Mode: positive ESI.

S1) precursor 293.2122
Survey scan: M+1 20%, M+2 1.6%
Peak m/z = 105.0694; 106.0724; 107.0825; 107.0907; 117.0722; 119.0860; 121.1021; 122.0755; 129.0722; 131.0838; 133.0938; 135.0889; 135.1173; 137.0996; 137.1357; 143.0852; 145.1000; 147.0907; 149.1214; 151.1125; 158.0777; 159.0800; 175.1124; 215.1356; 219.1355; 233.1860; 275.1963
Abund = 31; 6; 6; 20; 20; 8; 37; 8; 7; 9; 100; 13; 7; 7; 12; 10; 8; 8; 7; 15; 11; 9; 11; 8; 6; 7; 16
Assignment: Fragments with one fitting formula: 151.1125 C10H15O+, 135.1173 C10H15+, 119.0860 C9H11+, 105.0694 C8H9+. Observed at 0.9 min. Collision energy 20.

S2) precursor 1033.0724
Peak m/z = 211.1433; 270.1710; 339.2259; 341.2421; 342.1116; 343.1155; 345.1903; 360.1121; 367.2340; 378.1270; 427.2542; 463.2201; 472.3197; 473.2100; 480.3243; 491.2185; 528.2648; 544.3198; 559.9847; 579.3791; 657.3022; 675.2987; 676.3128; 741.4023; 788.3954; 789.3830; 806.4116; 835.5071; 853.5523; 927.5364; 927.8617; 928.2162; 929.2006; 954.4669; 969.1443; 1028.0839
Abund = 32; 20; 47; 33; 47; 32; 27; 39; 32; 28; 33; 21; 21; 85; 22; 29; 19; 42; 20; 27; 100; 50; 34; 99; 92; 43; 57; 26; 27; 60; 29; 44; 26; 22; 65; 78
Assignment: Likely multiply charged ion. This ion alone may not settle the call. (p = 0.90) The spectrum may be mixed. Observed at 2.0 min. Collision energy 20.

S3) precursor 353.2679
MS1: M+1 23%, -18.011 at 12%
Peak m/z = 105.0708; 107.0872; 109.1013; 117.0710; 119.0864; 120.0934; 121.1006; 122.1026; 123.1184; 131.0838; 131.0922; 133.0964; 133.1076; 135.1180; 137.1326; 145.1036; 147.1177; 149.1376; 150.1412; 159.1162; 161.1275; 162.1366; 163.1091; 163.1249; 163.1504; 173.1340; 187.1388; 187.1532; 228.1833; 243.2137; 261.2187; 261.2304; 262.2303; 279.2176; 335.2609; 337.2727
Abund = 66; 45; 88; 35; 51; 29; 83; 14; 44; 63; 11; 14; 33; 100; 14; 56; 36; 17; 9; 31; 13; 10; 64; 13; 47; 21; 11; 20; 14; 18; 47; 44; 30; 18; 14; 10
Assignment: Composition C21H37O4+; not identified further. A better scan would help confirm this. Observed at 1.6 min. Collision energy 20.

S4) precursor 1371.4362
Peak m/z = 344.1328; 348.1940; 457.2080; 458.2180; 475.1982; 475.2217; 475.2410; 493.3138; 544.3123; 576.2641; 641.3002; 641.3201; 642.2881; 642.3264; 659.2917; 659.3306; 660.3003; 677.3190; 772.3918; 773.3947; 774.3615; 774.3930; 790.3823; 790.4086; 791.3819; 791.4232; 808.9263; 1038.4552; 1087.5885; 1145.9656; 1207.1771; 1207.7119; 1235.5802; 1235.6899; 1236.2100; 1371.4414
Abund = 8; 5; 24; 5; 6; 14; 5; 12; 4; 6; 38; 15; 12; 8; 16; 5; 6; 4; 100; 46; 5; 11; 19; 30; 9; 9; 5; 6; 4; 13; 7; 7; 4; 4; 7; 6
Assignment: Likely multiply charged ion. This ion alone may not settle the call. (p = 0.90) The spectrum may be mixed. Observed at 2.1 min. Collision energy 20.

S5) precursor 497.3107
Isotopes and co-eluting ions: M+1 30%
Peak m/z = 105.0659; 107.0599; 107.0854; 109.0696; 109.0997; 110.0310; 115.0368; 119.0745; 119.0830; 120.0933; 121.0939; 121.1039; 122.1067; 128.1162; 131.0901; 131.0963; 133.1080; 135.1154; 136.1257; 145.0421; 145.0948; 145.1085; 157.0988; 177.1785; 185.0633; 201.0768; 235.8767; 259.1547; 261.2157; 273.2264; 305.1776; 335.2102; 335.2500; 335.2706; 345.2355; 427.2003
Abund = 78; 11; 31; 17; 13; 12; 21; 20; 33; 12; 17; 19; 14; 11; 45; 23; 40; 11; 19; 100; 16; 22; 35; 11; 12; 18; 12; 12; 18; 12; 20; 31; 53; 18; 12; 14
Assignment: Tentative composition C27H45O8+. A better scan would help confirm this. Much of the strong signal is not assigned to this ion. Observed at 1.5 min. Collision energy 20.

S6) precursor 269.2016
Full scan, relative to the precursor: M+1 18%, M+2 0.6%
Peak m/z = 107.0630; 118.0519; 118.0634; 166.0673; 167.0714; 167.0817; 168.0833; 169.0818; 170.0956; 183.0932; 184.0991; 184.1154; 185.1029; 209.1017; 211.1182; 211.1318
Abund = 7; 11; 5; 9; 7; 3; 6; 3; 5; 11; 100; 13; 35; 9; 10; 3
assignment = -; C7H6N2+•; -; -; -; -; -; -; C12H12N+ (loss of C6H13N); -; C12H12N2+•; -; -; -; -; -
Assignment: [M+H]+ of C18H24N2: 6PPD, CC(C)CC(C)Nc1ccc(Nc2ccccc2)cc1. Class: Organonitrogen compounds. A better scan would help confirm this. (p = 0.93). Observed at 0.6 min. Collision energy 20.
Ranked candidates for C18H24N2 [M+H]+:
  6PPD, CC(C)CC(C)Nc1ccc(Nc2ccccc2)cc1, p=0.93
  none of these, p=0.07

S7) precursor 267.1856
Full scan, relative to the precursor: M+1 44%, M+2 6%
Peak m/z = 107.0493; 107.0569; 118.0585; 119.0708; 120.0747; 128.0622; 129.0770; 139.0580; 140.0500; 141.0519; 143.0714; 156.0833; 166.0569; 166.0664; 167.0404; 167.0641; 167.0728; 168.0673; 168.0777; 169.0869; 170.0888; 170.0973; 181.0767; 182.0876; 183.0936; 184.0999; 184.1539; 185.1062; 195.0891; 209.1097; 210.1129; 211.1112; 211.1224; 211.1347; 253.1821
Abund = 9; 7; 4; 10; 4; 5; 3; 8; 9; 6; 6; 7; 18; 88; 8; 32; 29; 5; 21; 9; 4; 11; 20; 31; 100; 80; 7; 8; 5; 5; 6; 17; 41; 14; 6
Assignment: Composition C18H23N2+; not identified further. A better scan would help confirm this. Observed at 0.8 min. Collision energy 20.

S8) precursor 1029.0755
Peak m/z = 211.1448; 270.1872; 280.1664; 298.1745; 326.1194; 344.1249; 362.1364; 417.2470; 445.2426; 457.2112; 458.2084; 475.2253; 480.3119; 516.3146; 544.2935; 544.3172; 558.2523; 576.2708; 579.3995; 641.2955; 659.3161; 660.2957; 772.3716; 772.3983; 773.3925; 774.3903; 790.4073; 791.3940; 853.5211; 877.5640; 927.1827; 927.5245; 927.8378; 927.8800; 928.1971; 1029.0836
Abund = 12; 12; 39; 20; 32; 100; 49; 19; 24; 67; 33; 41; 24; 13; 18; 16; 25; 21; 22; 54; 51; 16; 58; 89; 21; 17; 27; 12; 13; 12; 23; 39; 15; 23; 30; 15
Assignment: Likely multiply charged ion. This ion alone may not settle the call. (p = 0.90) The spectrum may be mixed. Observed at 2.1 min. Collision energy 20.

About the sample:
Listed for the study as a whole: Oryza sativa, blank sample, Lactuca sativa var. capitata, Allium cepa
Instrument: Waters Xevo G2 Q-Tof
Sample: organism: Benincasa hispida; tissue: leaf, stem; growth med: soil (promix and vermiculite); cultivar: Naga tougan
Project: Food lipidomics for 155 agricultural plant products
